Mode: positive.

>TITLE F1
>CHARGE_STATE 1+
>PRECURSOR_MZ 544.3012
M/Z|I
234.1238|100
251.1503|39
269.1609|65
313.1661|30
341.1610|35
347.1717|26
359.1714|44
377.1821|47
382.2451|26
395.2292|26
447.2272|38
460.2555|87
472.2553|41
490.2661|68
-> Unassigned. It comes off at 128 s.

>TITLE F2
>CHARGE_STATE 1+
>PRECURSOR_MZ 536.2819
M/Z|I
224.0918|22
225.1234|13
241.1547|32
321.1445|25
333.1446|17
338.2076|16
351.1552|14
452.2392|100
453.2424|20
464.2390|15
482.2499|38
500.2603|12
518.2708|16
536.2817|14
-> Mass differences fit H2O to 518.2708, 2 H2O to 500.2603, 3 H2O to 482.2499. It comes off at 131 s.

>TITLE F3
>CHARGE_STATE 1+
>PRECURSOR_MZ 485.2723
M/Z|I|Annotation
110.0713|2|
116.0706|1|
158.0925|1|
169.1335|2|
175.1189|20|C6H15N4O2+
197.1283|2|
212.0916|8|C10H14NO4+
284.1716|2|
311.1601|3|
353.2296|4|
354.2135|3|
371.2401|100|C16H31N6O4+
372.2433|11|
485.2719|41|C21H37N6O7+ (precursor)
-> Best ion formula, uncertain: C21H37N6O7+. It comes off at 124 s.

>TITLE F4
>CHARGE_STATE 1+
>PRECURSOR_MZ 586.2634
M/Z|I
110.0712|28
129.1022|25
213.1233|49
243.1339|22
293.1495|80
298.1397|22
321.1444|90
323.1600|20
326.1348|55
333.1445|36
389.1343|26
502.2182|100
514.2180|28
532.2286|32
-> Fragments with one fitting formula: 110.0712 C5H8N3+. Often a marker: 110.0712 (histidine immonium); isomers are possible. It comes off at 123 s.

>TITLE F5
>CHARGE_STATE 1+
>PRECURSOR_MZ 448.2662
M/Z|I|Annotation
112.0756|4|C6H10NO+
129.1022|9|
182.1176|15|C10H16NO2+
189.0757|34|C8H13O5+
225.1234|100|C11H17N2O3+
226.1270|6|
256.1543|30|C13H22NO4+
274.1649|6|C13H24NO5+
299.1602|21|C14H23N2O5+
335.1813|4|C14H27N2O7+
338.2074|5|C17H28N3O4+
356.2180|14|C17H30N3O5+
430.2548|5|C20H36N3O7+
448.2654|20|C20H38N3O8+ (precursor)
-> Likely formula C20H37N3O8 ([M+H]+, ion C20H38N3O8+). It comes off at 136 s.

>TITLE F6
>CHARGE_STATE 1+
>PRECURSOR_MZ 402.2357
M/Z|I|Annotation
110.0712|5|C5H8N3+
158.0925|5|C6H12N3O2+
175.1190|34|C6H15N4O2+
210.0761|4|C10H12NO4+
228.1233|4|C11H18NO4+
244.1180|6|C11H18NO5+
254.1135|5|C11H16N3O4+
263.1391|6|C14H19N2O3+
271.1402|10|C11H19N4O4+
271.1763|7|C12H23N4O3+
288.2030|96|C12H26N5O3+
289.1507|52|C11H21N4O5+
289.2066|9|
402.2348|100|C17H32N5O6+ (precursor)
-> Best ion formula, uncertain: C17H32N5O6+. It comes off at 133 s.

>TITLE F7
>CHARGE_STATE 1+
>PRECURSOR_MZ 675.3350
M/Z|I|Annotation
221.1397|12|C11H17N4O+
230.1387|17|C11H20NO4+
234.1237|100|C12H16N3O2+
245.1132|43|C10H17N2O5+
248.1493|13|C11H22NO5+
251.1503|24|C12H19N4O2+
263.1389|47|C14H19N2O3+
301.1658|15|
313.1657|12|
329.1608|19|
331.1764|18|
349.1870|18|
359.1714|38|
377.1819|17|
-> Best ion formula, uncertain: C32H47N6O10+. It comes off at 136 s.

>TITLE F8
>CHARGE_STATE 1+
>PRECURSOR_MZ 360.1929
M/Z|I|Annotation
104.0528|13|
116.0705|9|C5H10NO2+
126.0549|7|C6H8NO2+
153.1022|16|C8H13N2O+
201.1055|29|
201.1230|9|C9H17N2O3+
217.1336|52|C13H17N2O+
226.1074|9|C11H16NO4+
229.1006|15|C18H13+
229.1546|53|C11H21N2O3+
245.1284|16|C14H17N2O2+
263.1391|100|C14H19N2O3+
264.1427|8|
360.1922|47|C19H26N3O4+ (precursor)
-> Likely formula C19H25N3O4 ([M+H]+, ion C19H26N3O4+). This scan alone may not settle the call. It comes off at 137 s.
Possible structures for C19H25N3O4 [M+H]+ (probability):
  Pro-Phe-Pro, O=C(NC(Cc1ccccc1)C(=O)N1CCCC1C(=O)O)C1CCCN1 (32%)
  other (68%)

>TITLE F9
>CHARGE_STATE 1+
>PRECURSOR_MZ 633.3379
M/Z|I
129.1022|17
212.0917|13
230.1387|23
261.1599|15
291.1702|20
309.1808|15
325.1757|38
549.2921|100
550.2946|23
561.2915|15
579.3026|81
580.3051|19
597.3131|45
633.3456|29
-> No annotation. It comes off at 129 s.

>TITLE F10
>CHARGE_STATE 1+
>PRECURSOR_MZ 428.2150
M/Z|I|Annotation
120.0808|31|
162.0914|70|C10H12NO+
200.1030|62|C8H14N3O3+
227.1393|58|C11H19N2O3+
267.1341|21|C13H19N2O4+
267.1679|22|C12H24N2NaO3+
271.1402|26|
309.1445|36|C15H21N2O5+
309.1785|25|C14H26N2NaO4+
343.1544|21|C20H23O5+
366.2139|29|
384.2246|100|C20H31N3NaO3+
391.1764|43|
428.2155|55|C21H31N3NaO5+ (precursor)
-> Best ion formula, uncertain: C21H31N3NaO5+. This ion alone may not settle the call. It comes off at 126 s.

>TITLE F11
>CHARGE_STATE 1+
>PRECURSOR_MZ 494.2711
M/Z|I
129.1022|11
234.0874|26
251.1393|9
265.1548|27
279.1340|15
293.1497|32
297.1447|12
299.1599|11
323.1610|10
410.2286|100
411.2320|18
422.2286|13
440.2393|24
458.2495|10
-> Mass differences fit 3 H2O to 440.2393. It comes off at 128 s.

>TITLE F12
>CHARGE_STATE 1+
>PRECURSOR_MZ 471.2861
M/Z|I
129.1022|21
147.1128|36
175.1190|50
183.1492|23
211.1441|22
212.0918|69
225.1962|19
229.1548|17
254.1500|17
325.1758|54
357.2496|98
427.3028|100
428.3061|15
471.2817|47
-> Fragments with one fitting formula: 147.1128 C6H15N2O2+. It comes off at 139 s.

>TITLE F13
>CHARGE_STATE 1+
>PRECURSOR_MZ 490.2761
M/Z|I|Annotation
197.1284|8|C10H17N2O2+
232.1180|11|C10H18NO5+
245.1133|17|C10H17N2O5+
277.1547|7|
287.1390|8|
295.1653|10|C15H23N2O4+
309.1809|8|C16H25N2O4+
328.2231|7|C16H30N3O4+
406.2337|100|C21H32N3O5+
407.2369|17|
418.2335|12|C22H32N3O5+
436.2441|38|C22H34N3O6+
454.2547|89|C22H36N3O7+
455.2581|16|
-> Best ion formula, uncertain: C22H40N3O9+. This scan alone may not settle the call. It comes off at 128 s.

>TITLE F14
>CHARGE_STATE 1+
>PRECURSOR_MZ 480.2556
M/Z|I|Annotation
110.0713|19|C5H8N3+
156.0769|25|C6H10N3O2+
173.1285|82|C8H17N2O2+
197.1284|33|C10H17N2O2+
201.1233|76|C9H17N2O3+
212.0917|13|C10H14NO4+
215.1391|100|C10H19N2O3+
225.1234|37|C11H17N2O3+
231.1704|22|C11H23N2O3+
243.1340|40|C11H19N2O4+
251.1390|15|C13H19N2O3+
279.1338|16|
299.1602|33|C14H23N2O5+
396.2130|15|C19H30N3O6+
-> Likely formula C20H37N3O10 ([M+H]+, ion C20H38N3O10+). It comes off at 132 s.

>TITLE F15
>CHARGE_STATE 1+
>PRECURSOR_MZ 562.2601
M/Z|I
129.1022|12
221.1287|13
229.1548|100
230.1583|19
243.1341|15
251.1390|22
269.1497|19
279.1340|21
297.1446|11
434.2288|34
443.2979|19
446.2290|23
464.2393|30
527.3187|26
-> Ranked ion formulas (unconfirmed): C24H40N3O12+ (84% of fragment height). It comes off at 133 s.

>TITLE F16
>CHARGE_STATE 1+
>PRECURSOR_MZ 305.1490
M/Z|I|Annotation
112.0757|100|C6H10NO+
136.0757|6|C8H10NO+
152.0318|4|
188.0706|18|C11H10NO2+
205.0972|21|C11H13N2O2+
206.1006|4|
208.0968|16|C11H14NO3+
259.1443|8|C15H19N2O2+
263.1390|22|C14H19N2O3+
264.1426|5|
265.1159|42|
287.1391|6|C16H19N2O3+
287.1714|7|
305.1482|44|C16H21N2O4+ (precursor)
-> Likely formula C16H20N2O4 ([M+H]+, ion C16H21N2O4+). It comes off at 129 s.
Possible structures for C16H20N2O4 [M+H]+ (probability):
  CC(=O)N1CCCC1C(=O)NC(Cc1ccccc1)C(=O)O (22%)
  other (78%)

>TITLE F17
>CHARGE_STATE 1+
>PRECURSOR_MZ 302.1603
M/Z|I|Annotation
118.0862|22|C5H12NO2+
143.1179|57|
144.0655|17|C6H10NO3+
159.0916|13|
159.1015|17|C8H15O3+
173.0808|12|C8H13O4+
189.0757|14|C8H13O5+
200.0916|89|C9H14NO4+
218.1023|100|C9H16NO5+
238.1073|45|C12H16NO4+
256.1179|26|C12H18NO5+
257.1291|13|
285.1234|16|
302.1615|25|C14H24NO6+ (precursor)
-> Best ion formula, uncertain: C14H24NO6+. This scan alone may not settle the call. It comes off at 139 s.

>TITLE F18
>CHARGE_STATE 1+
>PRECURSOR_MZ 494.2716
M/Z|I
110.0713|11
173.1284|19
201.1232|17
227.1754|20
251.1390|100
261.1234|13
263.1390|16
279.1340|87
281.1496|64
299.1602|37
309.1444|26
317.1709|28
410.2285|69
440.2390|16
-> Mass differences fit 3 H2O to 440.2390. Fragments with one fitting formula: 173.1284 C8H17N2O2+, 110.0713 C5H8N3+. It comes off at 140 s.

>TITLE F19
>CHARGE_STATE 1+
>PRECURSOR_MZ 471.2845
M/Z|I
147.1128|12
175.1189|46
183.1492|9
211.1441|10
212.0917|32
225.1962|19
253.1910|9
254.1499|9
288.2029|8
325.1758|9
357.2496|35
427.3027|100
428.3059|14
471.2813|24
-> Fragments with one fitting formula: 147.1128 C6H15N2O2+. It comes off at 135 s.

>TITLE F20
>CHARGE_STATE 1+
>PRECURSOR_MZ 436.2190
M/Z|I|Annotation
116.0706|2|
120.0808|7|
128.0819|2|
158.0925|5|C6H12N3O2+
175.1190|20|C6H15N4O2+
189.0757|4|C8H13O5+
190.0975|4|
225.1234|2|
234.1126|3|
262.1075|2|
305.1609|7|C15H21N4O3+
322.1875|100|C15H24N5O3+
323.1909|11|
436.2191|24|C20H30N5O6+ (precursor)
-> Best ion formula, uncertain: C20H30N5O6+. It comes off at 130 s.

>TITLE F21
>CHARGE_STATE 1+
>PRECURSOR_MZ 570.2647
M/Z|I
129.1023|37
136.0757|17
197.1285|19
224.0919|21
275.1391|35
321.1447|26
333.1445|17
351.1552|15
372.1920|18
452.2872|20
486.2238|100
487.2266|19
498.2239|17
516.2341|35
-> Ranked ion formulas (unconfirmed): C26H40N3O11+ (95% of fragment height). Mass differences fit 3 H2O to 516.2341. Fragments with one fitting formula: 136.0757 C8H10NO+. Often a marker: 136.0757 (tyrosine immonium); isomers are possible. It comes off at 132 s.

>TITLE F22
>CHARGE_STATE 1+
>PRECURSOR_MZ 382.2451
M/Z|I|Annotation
110.0713|30|C5H8N3+
156.0768|10|C6H10N3O2+
166.0611|28|C7H8N3O2+
178.1338|6|C10H16N3+
223.1554|21|C11H19N4O+
224.1030|9|C10H14N3O3+
234.1237|30|C12H16N3O2+
251.1502|100|C12H19N4O2+
252.0978|11|C11H14N3O4+
252.1539|8|
269.1607|53|C12H21N4O3+
347.2078|6|C18H27N4O3+
364.2343|6|C18H30N5O3+
382.2449|11|C18H32N5O4+ (precursor)
-> [M+H]+ of C18H31N5O4; a weak lead is CCC(C)C(N)C(=O)NC(Cc1cnc[nH]1)C(=O)NC(CC(C)C)C(=O)O or something close to it. Class: Polypeptides. It comes off at 124 s.

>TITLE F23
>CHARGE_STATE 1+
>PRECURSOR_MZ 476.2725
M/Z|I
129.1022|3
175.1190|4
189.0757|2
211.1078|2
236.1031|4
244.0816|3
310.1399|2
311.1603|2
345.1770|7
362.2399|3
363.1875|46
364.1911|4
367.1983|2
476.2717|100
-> Unknown. It comes off at 132 s.

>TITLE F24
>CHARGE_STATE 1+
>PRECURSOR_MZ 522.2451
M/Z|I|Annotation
118.0862|13|C5H12NO2+
182.0634|16|
212.0740|12|
221.1285|11|C12H17N2O2+
229.1547|14|C11H21N2O3+
232.1180|13|C10H18NO5+
239.1390|19|C12H19N2O3+
257.1496|16|C12H21N2O4+
360.1936|12|
438.2047|100|
439.2082|16|
468.2147|27|C25H30N3O6+
486.2254|93|C25H32N3O7+
487.2284|17|
-> Likely formula C25H35N3O9 ([M+H]+, ion C25H36N3O9+). This scan alone may not settle the call. It comes off at 135 s.

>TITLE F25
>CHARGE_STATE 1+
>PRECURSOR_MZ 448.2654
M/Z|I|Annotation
110.0713|7|C5H8N3+
129.1022|16|
130.0499|14|C5H8NO3+
147.0764|28|C5H11N2O3+
173.1284|7|C8H17N2O2+
182.1174|7|C10H16NO2+
189.0757|27|C8H13O5+
225.1234|100|C11H17N2O3+
256.1544|10|C13H22NO4+
279.1339|34|
299.1601|22|C14H23N2O5+
356.2178|14|C17H30N3O5+
430.2551|7|C20H36N3O7+
448.2655|25|C20H38N3O8+ (precursor)
-> Likely formula C20H37N3O8 ([M+H]+, ion C20H38N3O8+). It comes off at 127 s.

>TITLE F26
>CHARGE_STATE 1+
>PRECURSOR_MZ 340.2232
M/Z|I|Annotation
100.0756|2|
110.0713|3|
167.1543|100|C10H19N2+
168.1576|7|
195.1492|80|C11H19N2O+
196.1526|6|
223.1442|81|C12H19N2O2+
224.1477|6|
243.1703|26|C12H23N2O3+
294.1808|2|
295.1290|8|
295.1653|16|C15H23N2O4+
323.1602|15|
340.2231|21|C17H30N3O4+ (precursor)
-> Best ion formula, uncertain: C17H30N3O4+. It comes off at 133 s.

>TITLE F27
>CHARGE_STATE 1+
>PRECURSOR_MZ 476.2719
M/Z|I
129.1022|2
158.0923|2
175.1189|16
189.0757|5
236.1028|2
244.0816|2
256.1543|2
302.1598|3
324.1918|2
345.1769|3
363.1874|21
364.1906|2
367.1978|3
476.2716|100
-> Ranked ion formulas (unconfirmed): C20H38N5O8+ (95% of fragment height). Top candidate: [M+H]+ of C20H37N5O8. Under C20H38N5O8+: fragments: 367.1978 C17H27N4O5+, 363.1874 C14H27N4O7+, 345.1769 C14H25N4O6+, 324.1918 C16H26N3O4+, 302.1598 C14H24NO6+, 256.1543 C13H22NO4+, 244.0816 C10H14NO6+, 236.1028 C11H14N3O3+, 189.0757 C8H13O5+, 175.1189 C6H15N4O2+, 158.0923 C6H12N3O2+. It comes off at 127 s.

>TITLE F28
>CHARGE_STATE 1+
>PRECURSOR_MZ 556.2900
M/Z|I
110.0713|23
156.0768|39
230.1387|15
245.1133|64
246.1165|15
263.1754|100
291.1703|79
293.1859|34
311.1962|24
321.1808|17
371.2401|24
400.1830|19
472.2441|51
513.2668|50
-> Fragments with one fitting formula: 156.0768 C6H10N3O2+, 110.0713 C5H8N3+. Often a marker: 110.0713 (histidine immonium); isomers are possible. It comes off at 138 s.

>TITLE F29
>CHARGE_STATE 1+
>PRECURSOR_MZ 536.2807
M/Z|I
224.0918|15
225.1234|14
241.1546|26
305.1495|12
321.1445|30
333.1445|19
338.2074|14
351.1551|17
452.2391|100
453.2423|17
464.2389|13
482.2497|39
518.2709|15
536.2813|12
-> Mass differences fit H2O to 518.2709, 3 H2O to 482.2497. It comes off at 138 s.

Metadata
Source: Chitinophaga sp. CF118
MS platform: Q Exactive
Medium: R2A
Method: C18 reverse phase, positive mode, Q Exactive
Strain: Chitinophaga sp. CF118
Material: culture supernatant
Extract: methanol-water (1:1)
Project: Populus trees 153 microbial isolates
MassIVE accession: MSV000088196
